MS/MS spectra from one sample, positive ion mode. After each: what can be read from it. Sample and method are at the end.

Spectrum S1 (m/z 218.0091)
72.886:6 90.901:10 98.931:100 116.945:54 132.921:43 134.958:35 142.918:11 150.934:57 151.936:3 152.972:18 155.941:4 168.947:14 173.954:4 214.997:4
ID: Likely inorganic or metal-containing ion. It comes off at 11 s.

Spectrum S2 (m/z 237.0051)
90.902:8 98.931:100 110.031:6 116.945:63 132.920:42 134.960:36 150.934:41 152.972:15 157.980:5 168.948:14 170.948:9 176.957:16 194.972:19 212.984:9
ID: Likely inorganic or metal-containing ion. It comes off at 12 s.

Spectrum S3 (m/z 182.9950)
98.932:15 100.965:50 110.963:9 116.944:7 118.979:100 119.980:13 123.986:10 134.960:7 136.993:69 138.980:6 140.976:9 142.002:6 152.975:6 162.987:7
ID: Likely inorganic or metal-containing ion. It comes off at 12 s.

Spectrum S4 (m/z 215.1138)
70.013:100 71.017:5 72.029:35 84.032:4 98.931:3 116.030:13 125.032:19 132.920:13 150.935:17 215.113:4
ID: Likely inorganic or metal-containing ion. A better scan would help confirm this. It comes off at 25 s.

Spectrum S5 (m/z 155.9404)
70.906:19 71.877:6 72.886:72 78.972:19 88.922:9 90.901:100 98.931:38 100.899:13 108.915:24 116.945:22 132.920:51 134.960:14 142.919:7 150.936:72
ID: Likely inorganic or metal-containing ion. It comes off at 3 s.

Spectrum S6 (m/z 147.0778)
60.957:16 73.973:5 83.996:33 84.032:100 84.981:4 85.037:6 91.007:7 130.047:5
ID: Tentative formulas, best first: C5H11N2O3+, score 0.08. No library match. It comes off at 19 s.

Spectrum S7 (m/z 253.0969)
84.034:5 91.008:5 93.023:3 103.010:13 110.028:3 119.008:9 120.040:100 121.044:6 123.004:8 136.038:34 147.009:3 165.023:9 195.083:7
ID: Tentative formulas, best first: C7H17N4O4S+, score 0.10. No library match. It comes off at 28 s.

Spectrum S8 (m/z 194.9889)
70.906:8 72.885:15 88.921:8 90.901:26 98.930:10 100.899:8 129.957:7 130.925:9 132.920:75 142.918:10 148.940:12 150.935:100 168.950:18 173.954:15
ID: Likely inorganic or metal-containing ion. It comes off at 9 s.

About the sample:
Mass spectrometer: impact HD
Preparation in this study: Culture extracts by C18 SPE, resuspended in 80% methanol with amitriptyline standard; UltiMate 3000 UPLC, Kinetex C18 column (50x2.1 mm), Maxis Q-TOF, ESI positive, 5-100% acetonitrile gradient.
Sample: medium: DSMZ medium 830; setting: growth temperature 28 C; run type: medium control; extract: water
Project: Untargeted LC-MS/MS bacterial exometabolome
Tags: Natural products
